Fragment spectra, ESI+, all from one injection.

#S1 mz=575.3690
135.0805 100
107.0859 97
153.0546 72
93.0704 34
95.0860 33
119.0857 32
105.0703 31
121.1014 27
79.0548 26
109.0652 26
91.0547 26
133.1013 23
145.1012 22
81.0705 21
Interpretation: By mass alone: 153.0546 C8H9O3+, 135.0805 C9H11O+, 107.0859 C8H11+, 95.0860 C7H11+, 93.0704 C7H9+. Observed at 745 s.

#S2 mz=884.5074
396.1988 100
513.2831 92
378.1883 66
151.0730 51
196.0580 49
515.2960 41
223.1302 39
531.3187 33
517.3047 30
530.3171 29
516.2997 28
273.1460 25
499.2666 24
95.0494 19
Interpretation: By mass alone: 95.0494 C6H7O+. Observed at 767 s.

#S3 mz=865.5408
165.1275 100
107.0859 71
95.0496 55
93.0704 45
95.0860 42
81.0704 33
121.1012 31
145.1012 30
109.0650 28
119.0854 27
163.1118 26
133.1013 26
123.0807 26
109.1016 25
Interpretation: By mass alone: 165.1275 C11H17O+, 107.0859 C8H11+, 95.0860 C7H11+, 95.0496 C6H7O+, 93.0704 C7H9+. Observed at 789 s.

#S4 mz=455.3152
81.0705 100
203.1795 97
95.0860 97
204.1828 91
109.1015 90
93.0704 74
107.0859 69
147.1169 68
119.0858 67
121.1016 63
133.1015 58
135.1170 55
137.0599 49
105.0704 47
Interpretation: Assigned ions: 203.1795 C15H23+, 109.1015 C8H13+, 95.0860 C7H11+, 81.0705 C6H9+. Ion C29H43O4+, likely [M+H]+ of C29H42O4; structure open. Observed at 791 s.

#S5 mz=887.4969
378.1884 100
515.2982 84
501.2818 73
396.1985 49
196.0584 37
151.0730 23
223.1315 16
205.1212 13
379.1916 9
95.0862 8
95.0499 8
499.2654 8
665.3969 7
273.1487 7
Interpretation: Tentative composition C46H73NNaO14+. The selected precursor is its M+1 isotope peak. Observed at 795 s.

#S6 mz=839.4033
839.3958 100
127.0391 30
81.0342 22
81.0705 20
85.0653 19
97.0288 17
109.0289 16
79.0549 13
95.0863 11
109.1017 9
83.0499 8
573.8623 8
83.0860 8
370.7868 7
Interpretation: By mass alone: 127.0391 C6H7O3+, 109.1017 C8H13+, 109.0289 C6H5O2+, 97.0288 C5H5O2+, 85.0653 C5H9O+. Observed at 799 s.

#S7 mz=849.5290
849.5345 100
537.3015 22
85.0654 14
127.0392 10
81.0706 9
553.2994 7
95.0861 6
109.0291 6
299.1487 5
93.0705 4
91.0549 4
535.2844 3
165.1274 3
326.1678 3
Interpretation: By mass alone: 165.1274 C11H17O+, 127.0392 C6H7O3+, 95.0861 C7H11+, 93.0705 C7H9+, 85.0654 C5H9O+. Observed at 806 s.

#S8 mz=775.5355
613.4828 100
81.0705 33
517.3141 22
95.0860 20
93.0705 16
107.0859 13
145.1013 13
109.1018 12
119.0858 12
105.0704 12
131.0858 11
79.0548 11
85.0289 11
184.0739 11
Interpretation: Losses from the precursor: C6H10O5 to 613.4828. By mass alone: 145.1013 C11H13+, 109.1018 C8H13+, 107.0859 C8H11+, 95.0860 C7H11+, 93.0705 C7H9+. Observed at 828 s.

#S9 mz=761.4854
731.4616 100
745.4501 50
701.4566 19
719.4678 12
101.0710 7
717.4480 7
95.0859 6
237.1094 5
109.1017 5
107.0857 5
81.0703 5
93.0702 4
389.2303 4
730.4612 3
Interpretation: By mass alone: 109.1017 C8H13+, 107.0857 C8H11+, 101.0710 C4H9N2O+, 95.0859 C7H11+. Observed at 835 s.

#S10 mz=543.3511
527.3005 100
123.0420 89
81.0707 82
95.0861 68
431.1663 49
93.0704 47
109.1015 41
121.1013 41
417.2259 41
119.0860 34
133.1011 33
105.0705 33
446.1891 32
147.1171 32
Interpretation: By mass alone: 121.1013 C9H13+, 119.0860 C9H11+, 109.1015 C8H13+, 95.0861 C7H11+, 93.0704 C7H9+. Observed at 844 s.

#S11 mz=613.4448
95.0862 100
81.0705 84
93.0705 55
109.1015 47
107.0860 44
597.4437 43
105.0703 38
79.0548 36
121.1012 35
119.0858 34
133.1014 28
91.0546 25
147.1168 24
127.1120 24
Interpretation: By mass alone: 109.1015 C8H13+, 107.0860 C8H11+, 105.0703 C8H9+, 95.0862 C7H11+, 93.0705 C7H9+. Observed at 848 s.

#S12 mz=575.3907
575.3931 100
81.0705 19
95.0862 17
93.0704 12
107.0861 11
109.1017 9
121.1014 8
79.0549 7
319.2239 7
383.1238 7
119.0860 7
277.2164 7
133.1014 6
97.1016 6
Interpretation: By mass alone: 121.1014 C9H13+, 109.1017 C8H13+, 107.0861 C8H11+, 95.0862 C7H11+, 93.0704 C7H9+. Observed at 848 s.

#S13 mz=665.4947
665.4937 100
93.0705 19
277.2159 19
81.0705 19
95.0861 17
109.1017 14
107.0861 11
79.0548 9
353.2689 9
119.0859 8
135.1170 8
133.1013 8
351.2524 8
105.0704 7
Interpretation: By mass alone: 109.1017 C8H13+, 107.0861 C8H11+, 95.0861 C7H11+, 93.0705 C7H9+, 81.0705 C6H9+. Observed at 855 s.

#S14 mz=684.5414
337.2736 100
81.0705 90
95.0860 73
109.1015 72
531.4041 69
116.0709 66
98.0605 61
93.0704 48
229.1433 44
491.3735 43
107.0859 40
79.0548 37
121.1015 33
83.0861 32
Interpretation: Tentative composition C39H74NO8+. This scan alone may not settle the call. Observed at 871 s.

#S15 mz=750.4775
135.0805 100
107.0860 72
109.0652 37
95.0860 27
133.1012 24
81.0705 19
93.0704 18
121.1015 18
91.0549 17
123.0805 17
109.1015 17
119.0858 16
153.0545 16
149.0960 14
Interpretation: Tentative composition C39H69NNaO11+. Another ion of the same compound would help confirm this. Observed at 872 s.

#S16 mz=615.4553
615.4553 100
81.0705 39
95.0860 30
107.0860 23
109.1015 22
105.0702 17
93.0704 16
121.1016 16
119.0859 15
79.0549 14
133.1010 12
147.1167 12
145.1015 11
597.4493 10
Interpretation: Candidate ion formulas, none certain: C45H59O+, score 0.71. The first would be C45H58O as [M+H]+. Assuming C45H59O+: assigned ions: 107.0860 C8H11+, 95.0860 C7H11+, 81.0705 C6H9+. Observed at 873 s.

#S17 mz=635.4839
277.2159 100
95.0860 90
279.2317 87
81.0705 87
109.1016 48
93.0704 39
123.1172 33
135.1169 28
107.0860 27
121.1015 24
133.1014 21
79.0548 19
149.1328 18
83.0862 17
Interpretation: Candidate ion formulas, none certain: C33H67N2O9+, score 0.61; C45H63O2+, score 0.10. Assuming C33H67N2O9+: fragments: 279.2317 C18H31O2+, 277.2159 C18H29O2+, 95.0860 C7H11+, 81.0705 C6H9+. Observed at 874 s.

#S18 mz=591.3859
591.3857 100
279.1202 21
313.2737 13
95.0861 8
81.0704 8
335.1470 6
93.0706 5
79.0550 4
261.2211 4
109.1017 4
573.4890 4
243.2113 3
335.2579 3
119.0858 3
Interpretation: Candidate ion formulas, none certain: C38H55O3S+, score 0.16; C32H56NaO8+, score 0.13. By mass alone: 119.0858 C9H11+, 109.1017 C8H13+, 95.0861 C7H11+, 81.0704 C6H9+. Observed at 883 s.

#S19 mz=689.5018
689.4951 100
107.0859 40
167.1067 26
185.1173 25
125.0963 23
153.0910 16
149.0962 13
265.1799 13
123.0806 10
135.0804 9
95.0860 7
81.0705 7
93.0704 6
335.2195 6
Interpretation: Candidate ion formulas, none certain: C40H70N2O5P+, score 0.21; C38H73O8S+, score 0.09. By mass alone: 149.0962 C10H13O+, 135.0804 C9H11O+, 125.0963 C8H13O+, 123.0806 C8H11O+, 107.0859 C8H11+. Observed at 885 s.

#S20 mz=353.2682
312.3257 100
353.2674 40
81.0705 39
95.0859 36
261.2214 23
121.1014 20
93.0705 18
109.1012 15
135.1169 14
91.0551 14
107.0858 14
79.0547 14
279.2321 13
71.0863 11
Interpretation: Peaks explained: 95.0859 C7H11+, 81.0705 C6H9+. The ion is C21H37O4+. Observed at 917 s.

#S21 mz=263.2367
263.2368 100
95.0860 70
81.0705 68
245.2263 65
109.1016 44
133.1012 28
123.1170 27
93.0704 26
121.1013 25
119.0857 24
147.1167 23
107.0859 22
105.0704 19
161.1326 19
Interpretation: Peaks explained: 245.2263 C18H29+, 133.1012 C10H13+, 123.1170 C9H15+, 109.1016 C8H13+, 95.0860 C7H11+, 81.0705 C6H9+. Ion C18H31O+, likely [M+H-H2O]+ of C18H32O2; structure open. Class: Fatty Acyls. Observed at 944 s.

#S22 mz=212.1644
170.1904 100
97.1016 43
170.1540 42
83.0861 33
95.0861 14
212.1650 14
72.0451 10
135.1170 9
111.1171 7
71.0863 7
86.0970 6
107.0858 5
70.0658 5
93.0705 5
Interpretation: Fragment formulas: 170.1540 C10H20NO+, 135.1170 C10H15+, 97.1016 C7H13+, 95.0861 C7H11+, 83.0861 C6H11+, 72.0451 C3H6NO+. Tentative composition C12H22NO2+. Observed at 944 s.

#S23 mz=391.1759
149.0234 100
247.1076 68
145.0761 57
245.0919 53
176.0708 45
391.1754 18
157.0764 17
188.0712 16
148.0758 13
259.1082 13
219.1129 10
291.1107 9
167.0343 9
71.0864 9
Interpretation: Main product ions: 247.1076 C13H15N2O3+, 245.0919 C13H13N2O3+, 149.0234 C8H5O3+, 145.0761 C9H9N2+. Tentative composition C22H23N4O3+. Observed at 948 s.

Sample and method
Sample origin: Streptomyces scabies
MS platform: Q Exactive
Extract: methanol
Medium: OBA
Genotype: wild type
Title: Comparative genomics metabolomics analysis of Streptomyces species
